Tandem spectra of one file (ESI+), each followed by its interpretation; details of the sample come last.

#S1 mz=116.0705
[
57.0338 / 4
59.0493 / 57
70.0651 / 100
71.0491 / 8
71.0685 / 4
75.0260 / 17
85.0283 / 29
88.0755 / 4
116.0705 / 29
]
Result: Ion formula C5H10NO2+; adduct and structure open. A better scan would help confirm this. tR 2.1 min.
Fragment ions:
  116.0705 precursor
  88.0755 C4H10NO+ loss of CO
  85.0283 C4H5O2+ loss of CH5N
  71.0491 C4H7O+ loss of CH3NO
  70.0651 C4H8N+ loss of CH2O2
  59.0493 C3H7O+ loss of C2H3NO

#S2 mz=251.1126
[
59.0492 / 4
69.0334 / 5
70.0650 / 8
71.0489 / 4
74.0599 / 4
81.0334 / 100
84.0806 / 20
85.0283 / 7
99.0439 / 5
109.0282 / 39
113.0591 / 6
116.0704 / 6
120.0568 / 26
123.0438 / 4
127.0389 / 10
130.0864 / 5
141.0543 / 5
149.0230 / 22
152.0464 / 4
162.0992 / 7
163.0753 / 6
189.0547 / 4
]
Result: Fragments with one fitting formula: 130.0864 C6H12NO2+, 116.0704 C5H10NO2+, 113.0591 C6H9O2+, 85.0283 C4H5O2+, 84.0806 C5H10N+, 70.0650 C4H8N+. Often a marker: 84.0806 (lysine or pipecolate immonium); isomers are possible. Formula: undetermined. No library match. tR 1.8 min.

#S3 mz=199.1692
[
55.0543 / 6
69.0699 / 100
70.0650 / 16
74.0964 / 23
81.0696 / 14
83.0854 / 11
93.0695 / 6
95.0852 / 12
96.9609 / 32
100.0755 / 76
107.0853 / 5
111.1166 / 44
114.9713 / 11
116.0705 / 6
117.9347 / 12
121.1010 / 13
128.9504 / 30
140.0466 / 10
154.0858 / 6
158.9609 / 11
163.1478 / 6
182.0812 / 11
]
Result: Fragments with one fitting formula: 111.1166 C8H15+, 95.0852 C7H11+, 83.0854 C6H11+, 81.0696 C6H9+, 69.0699 C5H9+, 55.0543 C4H7+. Formula: undetermined. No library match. tR 2.0 min.

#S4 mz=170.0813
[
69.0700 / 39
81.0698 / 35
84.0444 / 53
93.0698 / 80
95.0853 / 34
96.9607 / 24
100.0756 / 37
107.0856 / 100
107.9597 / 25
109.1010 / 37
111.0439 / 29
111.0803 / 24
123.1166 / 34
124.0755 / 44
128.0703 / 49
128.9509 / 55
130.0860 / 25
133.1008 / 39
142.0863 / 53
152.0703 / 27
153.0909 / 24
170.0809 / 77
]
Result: Ion formula C8H12NO3+; adduct and structure open. tR 1.9 min.
Fragment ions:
  170.0809 precursor
  152.0703 C8H10NO2+ loss of H2O
  142.0863 C7H12NO2+ loss of CO
  128.0703 C6H10NO2+ loss of C2H2O
  124.0755 C7H10NO+ loss of CH2O2
  111.0803 C7H11O+ loss of CHNO2
  111.0439 C6H7O2+ loss of C2H5NO
  100.0756 C5H10NO+ loss of C3H2O2
  95.0853 C7H11+ loss of CHNO3
  93.0698 C7H9+ loss of CH3NO3
  84.0444 C4H6NO+ loss of C4H6O2
  81.0698 C6H9+ loss of C2H3NO3
  69.0700 C5H9+

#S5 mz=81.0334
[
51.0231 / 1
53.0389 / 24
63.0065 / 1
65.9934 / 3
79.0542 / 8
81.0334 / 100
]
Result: Ion formula probably C5H5O+. tR 1.8 min.
Fragment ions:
  81.0334 precursor
  53.0389 C4H5+ loss of CO
  51.0231 C4H3+ loss of CH2O

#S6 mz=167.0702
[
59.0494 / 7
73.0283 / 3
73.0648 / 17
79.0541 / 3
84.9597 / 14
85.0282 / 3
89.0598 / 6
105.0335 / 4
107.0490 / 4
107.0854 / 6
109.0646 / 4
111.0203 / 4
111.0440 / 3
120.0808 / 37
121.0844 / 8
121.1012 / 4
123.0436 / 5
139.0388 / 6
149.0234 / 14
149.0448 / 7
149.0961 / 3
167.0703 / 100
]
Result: Precursor loses C2H4 to 139.0388, C2H4O2 to 107.0490. Fragments with one fitting formula: 139.0388 C7H7O3+, 123.0436 C7H7O2+, 111.0440 C6H7O2+, 109.0646 C7H9O+, 107.0854 C8H11+, 107.0490 C7H7O+, 89.0598 C4H9O2+, 85.0282 C4H5O2+, 79.0541 C6H7+, 73.0648 C4H9O+, 73.0283 C3H5O2+, 59.0494 C3H7O+. Often a marker: 89.0598 (polyethylene glycol unit); isomers are possible. Formula: undetermined. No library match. tR 1.9 min.

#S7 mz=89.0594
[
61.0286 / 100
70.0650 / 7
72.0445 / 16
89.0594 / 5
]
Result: Tentatively Ethyl acetate, CCOC(C)=O or a related isomer (C4H8O2, [M+H]+). tR 1.9 min.
Fragment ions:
  89.0594 precursor
  61.0286 C2H5O2+ loss of C2H4
Chance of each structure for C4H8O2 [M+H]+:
  0.41 Ethyl acetate, CCOC(C)=O
  0.59 not listed

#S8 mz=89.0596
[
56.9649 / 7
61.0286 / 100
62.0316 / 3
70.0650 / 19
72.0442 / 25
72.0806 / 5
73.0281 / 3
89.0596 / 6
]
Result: Precursor loses C2H4 to 61.0286. Fragments with one fitting formula: 61.0286 C2H5O2+. Formula: undetermined. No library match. tR 2.1 min.

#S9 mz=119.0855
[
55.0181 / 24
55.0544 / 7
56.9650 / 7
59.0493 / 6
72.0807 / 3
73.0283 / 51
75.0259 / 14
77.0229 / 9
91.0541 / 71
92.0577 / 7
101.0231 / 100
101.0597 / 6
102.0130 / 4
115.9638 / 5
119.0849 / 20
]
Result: Ion formula probably C9H11+. Some main peaks are unassigned, so the spectrum may be mixed. tR 1.9 min.

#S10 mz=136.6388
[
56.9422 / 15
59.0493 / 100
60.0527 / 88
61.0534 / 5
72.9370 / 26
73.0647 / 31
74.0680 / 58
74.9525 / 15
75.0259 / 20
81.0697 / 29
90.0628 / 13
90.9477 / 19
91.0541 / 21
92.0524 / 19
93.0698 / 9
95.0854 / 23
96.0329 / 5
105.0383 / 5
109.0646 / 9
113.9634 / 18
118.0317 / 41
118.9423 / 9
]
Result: Formula: undetermined. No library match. tR 2.0 min.

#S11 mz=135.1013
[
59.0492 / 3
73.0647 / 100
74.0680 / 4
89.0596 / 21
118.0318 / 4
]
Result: [M+H]+ of C6H14O3, probably 2-(2-Ethoxyethoxy)ethanol, CCOCCOCCO. Likely class: Organooxygen compounds. tR 1.8 min.
Fragment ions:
  89.0596 C4H9O2+ loss of C2H6O
  73.0647 C4H9O+ (piece *CCOCC)
Chance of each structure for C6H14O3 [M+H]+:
  0.80 2-(2-Ethoxyethoxy)ethanol, CCOCCOCCO
  0.20 not listed

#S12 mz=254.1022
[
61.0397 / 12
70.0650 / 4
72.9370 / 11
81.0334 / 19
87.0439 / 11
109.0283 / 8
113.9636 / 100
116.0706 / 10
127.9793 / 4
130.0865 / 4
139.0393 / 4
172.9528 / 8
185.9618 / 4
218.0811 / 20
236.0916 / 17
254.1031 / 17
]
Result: Ion formula C12H16NO5+; adduct and structure open. A better scan would help confirm this. Some main peaks are unassigned, so the spectrum may be mixed. tR 1.8 min.

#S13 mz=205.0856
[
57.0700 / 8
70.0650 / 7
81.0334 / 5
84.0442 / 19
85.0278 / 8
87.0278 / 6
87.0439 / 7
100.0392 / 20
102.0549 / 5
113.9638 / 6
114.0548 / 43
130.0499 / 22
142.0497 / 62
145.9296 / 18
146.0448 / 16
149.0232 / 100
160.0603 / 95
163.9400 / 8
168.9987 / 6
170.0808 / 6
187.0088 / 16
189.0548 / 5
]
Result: Ion formula probably C12H13O3+. Some main peaks are unassigned, so the spectrum may be mixed. tR 2.0 min.

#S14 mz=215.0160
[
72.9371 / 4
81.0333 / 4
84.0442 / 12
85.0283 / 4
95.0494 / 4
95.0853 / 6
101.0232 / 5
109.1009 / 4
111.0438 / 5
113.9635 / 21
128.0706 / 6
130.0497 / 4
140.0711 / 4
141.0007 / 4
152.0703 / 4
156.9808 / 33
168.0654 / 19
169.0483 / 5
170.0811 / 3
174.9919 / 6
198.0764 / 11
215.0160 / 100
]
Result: Fragments with one fitting formula: 101.0232 C4H5O3+, 85.0283 C4H5O2+. Formula: undetermined. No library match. tR 1.9 min.

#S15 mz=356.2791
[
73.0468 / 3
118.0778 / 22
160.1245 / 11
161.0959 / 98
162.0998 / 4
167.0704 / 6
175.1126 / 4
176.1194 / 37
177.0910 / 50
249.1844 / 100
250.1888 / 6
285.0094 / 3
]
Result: Ion formula probably C20H38NO4+. tR 2.0 min.
Fragment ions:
  177.0910 C11H13O2+
  176.1194 C12H16O+•
  167.0704 C9H11O3+
  161.0959 C11H13O+
  160.1245 C12H16+•
  118.0778 C9H10+•

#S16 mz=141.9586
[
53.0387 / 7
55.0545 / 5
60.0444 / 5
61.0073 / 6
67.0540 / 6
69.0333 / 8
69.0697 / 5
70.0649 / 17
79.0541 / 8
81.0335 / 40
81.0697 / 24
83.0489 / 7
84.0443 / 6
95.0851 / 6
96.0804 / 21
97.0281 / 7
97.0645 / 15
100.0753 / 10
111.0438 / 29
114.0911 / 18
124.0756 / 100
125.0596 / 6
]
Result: Formula: undetermined. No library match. tR 2.0 min.

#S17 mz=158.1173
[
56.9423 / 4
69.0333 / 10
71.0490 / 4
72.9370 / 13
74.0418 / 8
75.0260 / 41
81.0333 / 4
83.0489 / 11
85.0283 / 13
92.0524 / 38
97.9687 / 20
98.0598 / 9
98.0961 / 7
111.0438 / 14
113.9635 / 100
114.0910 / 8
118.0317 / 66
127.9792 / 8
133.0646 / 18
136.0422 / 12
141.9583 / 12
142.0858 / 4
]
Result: Ion formula probably C8H16NO2+. Some main peaks are unassigned, so the spectrum may be mixed. tR 2.0 min.

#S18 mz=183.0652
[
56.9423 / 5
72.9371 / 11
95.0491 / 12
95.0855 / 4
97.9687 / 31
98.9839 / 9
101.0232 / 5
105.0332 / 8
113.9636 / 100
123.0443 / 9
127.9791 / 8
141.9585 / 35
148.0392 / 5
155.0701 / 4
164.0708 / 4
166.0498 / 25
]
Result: Likely formula C9H10O4 ([M+H]+, ion C9H11O4+). Some main peaks are unassigned, so the spectrum may be mixed. tR 1.9 min.

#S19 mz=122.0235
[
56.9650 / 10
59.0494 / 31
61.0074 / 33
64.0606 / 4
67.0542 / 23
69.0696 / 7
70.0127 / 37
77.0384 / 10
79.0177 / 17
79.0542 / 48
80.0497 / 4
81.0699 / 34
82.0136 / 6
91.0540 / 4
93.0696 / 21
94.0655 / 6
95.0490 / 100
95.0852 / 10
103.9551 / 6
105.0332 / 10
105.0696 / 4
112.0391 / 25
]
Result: Ion formula C6H4NO2+; adduct and structure open. Some main peaks are unassigned, so the spectrum may be mixed. tR 1.8 min.

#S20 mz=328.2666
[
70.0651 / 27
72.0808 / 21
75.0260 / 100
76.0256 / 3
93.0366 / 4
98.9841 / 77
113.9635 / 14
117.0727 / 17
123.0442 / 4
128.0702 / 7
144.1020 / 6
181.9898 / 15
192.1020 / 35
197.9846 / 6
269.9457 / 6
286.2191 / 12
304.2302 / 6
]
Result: Precursor loses C3H6 to 286.2191. Fragments with one fitting formula: 128.0702 C6H10NO2+, 72.0808 C4H10N+, 70.0651 C4H8N+. Often a marker: 70.0651 (proline immonium); isomers are possible. Formula: undetermined. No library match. tR 1.9 min.

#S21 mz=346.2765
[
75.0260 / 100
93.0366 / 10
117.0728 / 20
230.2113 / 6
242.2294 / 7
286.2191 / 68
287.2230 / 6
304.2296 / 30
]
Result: Precursor loses C3H6 to 304.2296. Ranked ion formulas (unconfirmed): C19H40NO2S+ (score 0.40, explains 68%). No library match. tR 1.8 min.

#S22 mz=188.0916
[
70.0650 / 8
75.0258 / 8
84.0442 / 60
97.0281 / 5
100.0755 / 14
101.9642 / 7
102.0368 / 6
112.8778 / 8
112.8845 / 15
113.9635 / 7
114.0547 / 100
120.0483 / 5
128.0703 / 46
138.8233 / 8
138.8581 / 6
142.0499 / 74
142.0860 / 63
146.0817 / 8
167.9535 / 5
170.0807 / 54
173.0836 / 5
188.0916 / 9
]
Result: Likely formula C8H13NO4 ([M+H]+, ion C8H14NO4+). Likely class: Carboxylic acids and derivatives. tR 2.0 min.
Fragment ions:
  188.0916 precursor
  170.0807 C8H12NO3+ loss of H2O
  146.0817 C6H12NO3+ loss of C2H2O
  142.0860 C7H12NO2+ loss of CH2O2
  142.0499 C6H8NO3+ loss of C2H6O
  128.0703 C6H10NO2+ loss of C2H4O2
  114.0547 C5H8NO2+ loss of C3H6O2
  100.0755 C5H10NO+ loss of C3H4O3
  97.0281 C5H5O2+ loss of C3H9NO2
  84.0442 C4H6NO+
  70.0650 C4H8N+

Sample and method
Listed for the study as a whole: Aspergillaceae sp., Meruliaceae sp.
Mass spectrometer: Q Exactive Plus
This injection: material: unwetted wood shavings; extract: 50/50 methanol/water
Study: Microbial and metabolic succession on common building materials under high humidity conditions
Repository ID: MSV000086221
